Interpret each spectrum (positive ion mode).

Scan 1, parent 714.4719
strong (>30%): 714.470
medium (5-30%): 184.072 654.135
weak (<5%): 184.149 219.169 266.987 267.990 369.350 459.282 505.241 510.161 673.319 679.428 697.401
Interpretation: Probably PS O-32:4, C38H68NO9P, as [M+H]+. Elutes at 3.0 min.

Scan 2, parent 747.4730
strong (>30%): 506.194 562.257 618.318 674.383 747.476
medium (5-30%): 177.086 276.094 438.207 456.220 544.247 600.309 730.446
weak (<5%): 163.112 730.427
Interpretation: Mass differences fit NH3 to 730.446. Formula candidates: C43H63N4O7+ (95% of fragment height). Elutes at 3.5 min.

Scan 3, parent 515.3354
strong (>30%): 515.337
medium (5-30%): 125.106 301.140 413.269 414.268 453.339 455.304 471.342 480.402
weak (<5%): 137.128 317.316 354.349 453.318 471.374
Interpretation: Ion formula probably C29H48NaO6+. Elutes at 3.6 min.

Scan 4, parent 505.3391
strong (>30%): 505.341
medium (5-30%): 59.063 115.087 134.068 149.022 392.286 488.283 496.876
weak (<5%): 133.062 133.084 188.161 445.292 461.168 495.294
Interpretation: By mass alone: 115.087 C5H11N2O+. Elutes at 3.8 min.

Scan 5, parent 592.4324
strong (>30%): 592.436 [precursor]
medium (5-30%): 184.074 [C5H15NO4P+] 574.421 [C31H61NO6P+ loss of H2O]
weak (<5%): 104.105 125.002 279.238 350.231 521.443 532.328 539.464 574.437 574.476 575.430 575.459
Interpretation: Probably PC O-23:1, C31H62NO7P, as [M+H]+. Elutes at 3.9 min.

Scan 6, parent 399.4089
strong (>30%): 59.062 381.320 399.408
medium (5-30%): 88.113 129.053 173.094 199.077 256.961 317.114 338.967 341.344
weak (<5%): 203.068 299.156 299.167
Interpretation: By mass alone: 88.113 C5H14N+. Elutes at 4.0 min.

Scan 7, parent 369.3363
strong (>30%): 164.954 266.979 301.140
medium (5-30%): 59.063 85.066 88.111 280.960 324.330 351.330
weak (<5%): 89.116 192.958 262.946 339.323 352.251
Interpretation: By mass alone: 88.111 C5H14N+, 85.066 C5H9O+. Elutes at 4.1 min.

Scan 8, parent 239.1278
strong (>30%): 105.033 [C7H5O+ loss of C6H14O3] 163.075 [C10H11O2+ loss of C3H8O2]
medium (5-30%): 77.039 [C6H5+ loss of C7H14O4] 89.062 110.027 127.052 155.042 180.977 197.101 197.113 204.107 221.163 222.153
weak (<5%): 170.082
Interpretation: Ion C13H19O4+, likely [M+H]+ of C13H18O4; structure open. Elutes at 4.5 min.
Possible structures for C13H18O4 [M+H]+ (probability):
  1-(2-hydroxypropoxy)propan-2-yl benzoate, CC(O)COCC(C)OC(=O)c1ccccc1 (13%)
  1-(1-hydroxypropan-2-yloxy)propan-2-yl benzoate, CC(CO)OCC(C)OC(=O)c1ccccc1 (3%)
  something else (84%)

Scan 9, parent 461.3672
strong (>30%): 177.053 419.354 [C27H47O3+ loss of C2H2O] 443.351 [C29H47O3+ loss of H2O] 461.367 [precursor]
medium (5-30%): 149.059 [C9H9O2+] 179.069 191.107 [C12H15O2+] 360.313 415.355 [C28H47O2+ loss of CH2O2] 425.355
weak (<5%): 71.064 217.126 233.116 425.338
Interpretation: Ion formula probably C29H49O4+. This scan alone may not settle the call. Elutes at 4.5 min.

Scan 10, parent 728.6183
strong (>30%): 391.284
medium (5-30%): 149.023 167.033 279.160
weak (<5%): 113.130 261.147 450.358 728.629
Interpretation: Formula candidates: C46H82NO5+ (82% of fragment height). Top candidate: [M+NH4]+ of C46H78O5. If C46H82NO5+: peaks explained: 391.284 C24H39O4+, 279.160 C16H23O4+, 261.147 C16H21O3+, 167.033 C8H7O4+, 149.023 C8H5O3+. Elutes at 4.6 min.

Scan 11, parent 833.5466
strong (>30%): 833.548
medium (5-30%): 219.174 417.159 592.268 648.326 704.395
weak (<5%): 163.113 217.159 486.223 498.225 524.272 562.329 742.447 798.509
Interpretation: Mass differences fit H2O + NH3 to 798.509. By mass alone: 163.113 C11H15O+. Elutes at 4.6 min.

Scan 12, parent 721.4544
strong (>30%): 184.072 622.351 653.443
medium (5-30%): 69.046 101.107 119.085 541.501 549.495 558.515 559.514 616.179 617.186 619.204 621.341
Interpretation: By mass alone: 119.085 C9H11+, 101.107 C5H13N2+. Elutes at 5.4 min.

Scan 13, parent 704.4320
strong (>30%): 184.073 [C5H15NO4P+] 185.075
medium (5-30%): 125.000 [C2H6O4P+] 686.571 702.336
weak (<5%): 86.097
Interpretation: Ion formula probably C39H63NO8P+. Elutes at 5.9 min.

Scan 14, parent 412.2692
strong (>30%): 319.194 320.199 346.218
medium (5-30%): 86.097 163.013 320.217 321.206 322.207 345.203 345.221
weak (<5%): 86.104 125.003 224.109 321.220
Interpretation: Mass differences fit C3H9NO2 to 321.206. By mass alone: 86.097 C5H12N+. Elutes at 6.4 min.

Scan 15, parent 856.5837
strong (>30%): 856.591 [precursor]
medium (5-30%): 673.520 797.514 [C45H75NaO8P+ loss of C3H9N]
weak (<5%): 184.072 651.537 798.602
Interpretation: Ion C48H84NNaO8P+, likely [M+Na]+ of C48H84NO8P; structure open. Likely class: Glycerophospholipids. Elutes at 6.8 min.

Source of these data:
Source: Mus musculus
Study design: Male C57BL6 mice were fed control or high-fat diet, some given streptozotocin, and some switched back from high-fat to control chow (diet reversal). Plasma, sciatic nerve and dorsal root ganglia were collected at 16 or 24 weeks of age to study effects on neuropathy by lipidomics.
Material: plasma
Time: 24 weeks of age
Treatment: control diet
Strain: C57BL/6
Dataset: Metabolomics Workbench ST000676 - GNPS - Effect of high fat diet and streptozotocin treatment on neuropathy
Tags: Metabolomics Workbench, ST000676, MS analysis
